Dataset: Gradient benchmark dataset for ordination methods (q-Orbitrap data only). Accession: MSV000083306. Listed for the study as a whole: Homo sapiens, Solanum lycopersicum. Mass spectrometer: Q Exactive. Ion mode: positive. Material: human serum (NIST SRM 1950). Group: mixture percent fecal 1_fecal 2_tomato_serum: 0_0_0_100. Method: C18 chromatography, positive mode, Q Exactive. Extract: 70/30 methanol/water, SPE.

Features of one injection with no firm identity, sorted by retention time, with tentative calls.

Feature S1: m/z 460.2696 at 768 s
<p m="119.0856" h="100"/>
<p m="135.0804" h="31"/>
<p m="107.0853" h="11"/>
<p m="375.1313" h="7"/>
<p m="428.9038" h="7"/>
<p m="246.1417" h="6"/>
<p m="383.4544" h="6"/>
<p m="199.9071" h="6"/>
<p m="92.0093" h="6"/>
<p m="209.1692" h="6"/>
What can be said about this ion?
Formula candidates: C26H38NO6+ 0.60. Assuming C26H38NO6+: fragment formulas: 135.0804 C9H11O+, 119.0856 C9H11+, 107.0853 C8H11+.

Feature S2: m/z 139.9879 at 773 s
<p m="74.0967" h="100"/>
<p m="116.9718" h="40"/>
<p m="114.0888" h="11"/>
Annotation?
Likely inorganic or metal-containing ion. A better scan would help confirm this.

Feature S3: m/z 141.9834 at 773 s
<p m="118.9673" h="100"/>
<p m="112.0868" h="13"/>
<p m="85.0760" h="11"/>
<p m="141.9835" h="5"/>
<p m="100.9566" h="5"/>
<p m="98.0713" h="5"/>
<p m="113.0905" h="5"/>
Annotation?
Unknown.

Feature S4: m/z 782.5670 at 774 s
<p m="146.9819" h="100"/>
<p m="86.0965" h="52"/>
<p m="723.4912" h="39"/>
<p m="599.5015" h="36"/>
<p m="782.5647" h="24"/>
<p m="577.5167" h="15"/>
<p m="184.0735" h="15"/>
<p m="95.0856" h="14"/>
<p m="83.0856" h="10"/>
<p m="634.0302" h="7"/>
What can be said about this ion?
Likely the lipid PC 34:1 (C42H82NO8P, [M+Na]+).
Peak assignments: 782.5647 = precursor; 723.4912 = C39H73NaO8P+ (C3H9N lost); 577.5167 = C35H70NaO4+; 146.9819 = C2H5NaO4P+; 95.0856 = C7H11+; 86.0965 = C5H12N+; 83.0856 = C6H11+

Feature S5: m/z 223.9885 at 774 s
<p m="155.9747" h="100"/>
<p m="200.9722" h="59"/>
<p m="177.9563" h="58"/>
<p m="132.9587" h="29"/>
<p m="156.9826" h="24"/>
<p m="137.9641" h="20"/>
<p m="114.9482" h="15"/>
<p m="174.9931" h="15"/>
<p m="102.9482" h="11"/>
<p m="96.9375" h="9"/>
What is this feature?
Likely inorganic or metal-containing ion.

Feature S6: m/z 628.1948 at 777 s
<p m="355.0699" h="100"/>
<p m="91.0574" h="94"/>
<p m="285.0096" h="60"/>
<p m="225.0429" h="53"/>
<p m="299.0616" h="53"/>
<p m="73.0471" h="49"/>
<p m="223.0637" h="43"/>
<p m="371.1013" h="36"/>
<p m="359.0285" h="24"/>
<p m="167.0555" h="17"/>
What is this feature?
Likely siloxane background ion.

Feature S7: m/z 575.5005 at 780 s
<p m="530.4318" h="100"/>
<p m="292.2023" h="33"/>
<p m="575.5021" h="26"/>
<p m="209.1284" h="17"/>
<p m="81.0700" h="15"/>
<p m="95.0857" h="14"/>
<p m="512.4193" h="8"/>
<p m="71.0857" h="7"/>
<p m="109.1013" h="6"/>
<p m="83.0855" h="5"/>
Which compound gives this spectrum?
Small ions: 109.1013 C8H13+, 95.0857 C7H11+, 83.0855 C6H11+, 81.0700 C6H9+, 71.0857 C5H11+.

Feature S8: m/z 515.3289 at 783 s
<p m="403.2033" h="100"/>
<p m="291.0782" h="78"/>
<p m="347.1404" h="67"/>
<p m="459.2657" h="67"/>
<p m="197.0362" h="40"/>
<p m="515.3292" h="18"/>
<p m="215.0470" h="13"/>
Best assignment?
Ion C31H48O4P+, likely [M+H]+ of C31H47O4P; structure open.
Peak assignments: 515.3292 = precursor; 459.2657 = C27H40O4P+ (C4H8 lost); 403.2033 = C23H32O4P+ (C8H16 lost); 347.1404 = C19H24O4P+ (C12H24 lost); 291.0782 = C15H16O4P+; 215.0470 = C9H12O4P+; 197.0362 = C9H10O3P+
